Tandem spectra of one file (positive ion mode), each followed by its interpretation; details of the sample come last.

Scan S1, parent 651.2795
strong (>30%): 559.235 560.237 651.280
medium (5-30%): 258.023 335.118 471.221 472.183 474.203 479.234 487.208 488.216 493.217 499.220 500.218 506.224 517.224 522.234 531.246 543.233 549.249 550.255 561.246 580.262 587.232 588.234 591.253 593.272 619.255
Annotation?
Ion formula probably C37H39N4O7+. Class: Tetrapyrroles and derivatives. Retention 25.5 min.
Fragment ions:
- 651.280 = C37H39N4O7+ precursor
- 619.255 = C36H35N4O6+ loss of CH4O
- 593.272 = C35H37N4O5+ loss of C2H2O2
- 561.246 = C34H33N4O4+ loss of C3H6O3
- 560.237 = C31H34N3O7+ loss of C6H5N
- 559.235 = C34H31N4O4+ loss of C3H8O3
- 549.249 = C33H33N4O4+ loss of C4H6O3
- 543.233 = C33H35O7+ loss of C4H4N4
- 531.246 = C31H35N2O6+ loss of C6H4N2O
- 517.224 = C32H29N4O3+ loss of C5H10O4
- 506.224 = C35H28N3O+ loss of C2H11NO6
- 488.216 = C28H30N3O5+ loss of C9H9NO2
- 472.183 = C27H26N3O5+ loss of C10H13NO2
- 471.221 = C24H31N4O6+ loss of C13H8O
- 335.118 = C23H15N2O+

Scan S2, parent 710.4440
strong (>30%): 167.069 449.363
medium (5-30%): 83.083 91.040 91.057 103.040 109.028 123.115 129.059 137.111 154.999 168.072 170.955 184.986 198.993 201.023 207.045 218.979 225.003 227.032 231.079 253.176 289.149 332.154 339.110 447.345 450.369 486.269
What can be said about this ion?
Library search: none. Formula: undetermined. Retention 25.5 min.

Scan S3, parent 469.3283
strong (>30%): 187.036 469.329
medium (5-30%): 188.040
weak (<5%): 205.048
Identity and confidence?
Ion formula probably C30H45O4+. This scan alone may not settle the call. Much of the strong signal is not assigned to this ion. Retention 25.5 min.

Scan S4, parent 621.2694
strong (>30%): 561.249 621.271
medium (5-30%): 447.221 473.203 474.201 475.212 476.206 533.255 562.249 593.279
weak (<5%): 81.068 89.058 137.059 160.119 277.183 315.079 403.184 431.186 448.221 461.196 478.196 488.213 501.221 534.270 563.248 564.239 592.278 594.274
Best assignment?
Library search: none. Formula: undetermined. Mass differences fit C2H4O2 to 561.249, C6H10O4 to 475.212. Retention 25.6 min.

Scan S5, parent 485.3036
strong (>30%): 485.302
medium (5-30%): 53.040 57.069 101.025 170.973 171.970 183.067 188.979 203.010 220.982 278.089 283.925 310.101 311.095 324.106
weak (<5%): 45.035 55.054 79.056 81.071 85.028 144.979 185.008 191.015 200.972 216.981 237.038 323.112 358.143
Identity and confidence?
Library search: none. Formula: undetermined. Fragments with one fitting formula: 85.028 C4H5O2+, 57.069 C4H9+, 55.054 C4H7+. Retention 25.5 min.

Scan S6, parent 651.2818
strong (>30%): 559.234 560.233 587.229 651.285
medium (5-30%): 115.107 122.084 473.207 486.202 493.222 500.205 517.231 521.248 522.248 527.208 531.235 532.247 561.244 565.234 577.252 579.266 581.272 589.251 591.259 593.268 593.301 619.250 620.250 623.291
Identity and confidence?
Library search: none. Formula: undetermined. Mass differences fit C2H4O2 to 591.259. Retention 25.5 min.

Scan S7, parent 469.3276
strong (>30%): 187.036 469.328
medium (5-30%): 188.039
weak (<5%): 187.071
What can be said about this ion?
Ion formula probably C30H45O4+. This scan alone may not settle the call. Much of the strong signal is not assigned to this ion. Retention 25.5 min.

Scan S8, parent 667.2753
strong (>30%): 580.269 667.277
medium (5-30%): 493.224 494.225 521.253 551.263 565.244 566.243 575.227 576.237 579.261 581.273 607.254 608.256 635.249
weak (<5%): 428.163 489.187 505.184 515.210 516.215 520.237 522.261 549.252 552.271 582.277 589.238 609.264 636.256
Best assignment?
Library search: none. Formula: undetermined. Mass differences fit CH4O to 635.249, C2H4O2 to 607.254. Retention 25.4 min.

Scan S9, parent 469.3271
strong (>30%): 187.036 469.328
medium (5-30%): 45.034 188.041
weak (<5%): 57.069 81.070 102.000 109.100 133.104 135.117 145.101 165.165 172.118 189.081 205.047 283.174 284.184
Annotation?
Ion formula probably C30H45O4+. This scan alone may not settle the call. Retention 25.4 min.

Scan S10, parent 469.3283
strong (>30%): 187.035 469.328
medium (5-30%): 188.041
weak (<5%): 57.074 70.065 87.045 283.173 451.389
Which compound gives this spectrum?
Ion formula probably C30H45O4+. This scan alone may not settle the call. Retention 25.4 min.

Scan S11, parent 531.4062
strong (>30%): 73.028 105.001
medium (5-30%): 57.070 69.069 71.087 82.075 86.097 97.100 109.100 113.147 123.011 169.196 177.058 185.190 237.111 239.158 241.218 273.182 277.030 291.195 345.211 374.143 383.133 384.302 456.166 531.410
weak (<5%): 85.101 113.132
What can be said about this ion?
Likely CCCCCCCCCCCCOC(=O)CCSCCC(=O)OCCCCCCC(O)CCCCC or a close isomer (C30H58O5S, [M+H]+). Class: Carboxylic acids and derivatives. Retention 25.5 min.
Fragment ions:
- 531.410 = C30H59O5S+ precursor
- 291.195 = C18H27O3+
- 185.190 = C12H25O+
- 177.058 = C7H13O3S+
- 123.011 = C3H7O3S+
- 113.132 = C8H17+
- 109.100 = C8H13+
- 105.001 = C3H5O2S+
- 85.101 = C6H13+
- 73.028 = C3H5O2+
- 69.069 = C5H9+
- 57.070 = C4H9+
Structure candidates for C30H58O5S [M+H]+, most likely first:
- 0.20 CCCCCCCCCCCCOC(=O)CCSCCC(=O)OCCCCCCC(O)CCCCC
- 0.18 Didodecyl 3,3'-sulphinylbispropionate, CCCCCCCCCCCCOC(=O)CC[S+]([O-])CCC(=O)OCCCCCCCCCCCC
- 0.04 CCCCCCCCCCCCOC(=O)CCSCC(O)C(=O)OCCCCCCCCCCCC
- 0.58 other

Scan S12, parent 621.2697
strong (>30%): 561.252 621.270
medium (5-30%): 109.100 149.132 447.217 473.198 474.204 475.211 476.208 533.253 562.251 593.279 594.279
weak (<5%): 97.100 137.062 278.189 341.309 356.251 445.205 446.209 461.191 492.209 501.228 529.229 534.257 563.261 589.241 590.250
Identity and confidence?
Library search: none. Formula: undetermined. Mass differences fit CH4O to 589.241, C6H10O4 to 475.211. Fragments with one fitting formula: 149.132 C11H17+, 109.100 C8H13+, 97.100 C7H13+. Retention 25.6 min.

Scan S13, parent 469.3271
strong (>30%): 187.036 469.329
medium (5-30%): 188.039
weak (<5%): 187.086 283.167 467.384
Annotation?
Ion formula probably C30H45O4+. This scan alone may not settle the call. Much of the strong signal is not assigned to this ion. Retention 25.4 min.

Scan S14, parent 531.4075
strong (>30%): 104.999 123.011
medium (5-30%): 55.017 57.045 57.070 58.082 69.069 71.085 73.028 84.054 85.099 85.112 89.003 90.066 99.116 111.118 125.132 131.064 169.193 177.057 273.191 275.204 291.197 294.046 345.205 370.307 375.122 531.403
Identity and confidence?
[M+H]+ of C30H58O5S; a weak lead is CCCCCCCCCCCCOC(=O)CCSCCC(=O)OCCCCCCC(O)CCCCC or something close to it. Class: Carboxylic acids and derivatives. Retention 25.4 min.
Fragment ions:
- 531.403 = C30H59O5S+ precursor
- 291.197 = C15H31O3S+
- 275.204 = C15H31O2S+
- 177.057 = C7H13O3S+
- 125.132 = C9H17+
- 123.011 = C3H7O3S+
- 104.999 = C3H5O2S+
- 99.116 = C7H15+
- 73.028 = C3H5O2+
- 71.085 = C5H11+
- 69.069 = C5H9+
- 57.070 = C4H9+
- 55.017 = C3H3O+
Structure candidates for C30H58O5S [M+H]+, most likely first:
- 0.19 Didodecyl 3,3'-sulphinylbispropionate, CCCCCCCCCCCCOC(=O)CC[S+]([O-])CCC(=O)OCCCCCCCCCCCC
- 0.08 CCCCCCCCCCCCOC(=O)CCSCCC(=O)OCCCCCCC(O)CCCCC
- 0.73 other

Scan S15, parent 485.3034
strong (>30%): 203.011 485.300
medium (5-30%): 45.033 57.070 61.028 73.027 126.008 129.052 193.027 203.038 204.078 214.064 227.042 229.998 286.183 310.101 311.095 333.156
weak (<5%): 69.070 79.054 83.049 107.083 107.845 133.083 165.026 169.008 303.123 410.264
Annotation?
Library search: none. Formula: undetermined. Fragments with one fitting formula: 83.049 C5H7O+, 79.054 C6H7+, 69.070 C5H9+, 61.028 C2H5O2+, 57.070 C4H9+, 45.033 C2H5O+. Retention 25.5 min.

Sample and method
Organism or sample type: Nepenthes x ventrata
Mass spectrometer: Bruker Daltonics maXis series
Study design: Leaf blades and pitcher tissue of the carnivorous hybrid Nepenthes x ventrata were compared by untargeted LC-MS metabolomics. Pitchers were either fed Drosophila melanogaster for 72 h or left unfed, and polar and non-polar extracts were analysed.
Material: leaf blade
Time: 72 h
Method: concentrated injection, positive mode
Treatment: untreated (no prey)
Extract: polar (methanol buffer)
Data set: MetaboLights MTBLS1783 - GNPS Metabolomics Analysis Reveals Tissue-Specific Metabolite Compositions in Leaf Blade and Traps of Carnivorous Nepenthes Plants.
Tags: GNPS Metabolomics MetaboLights
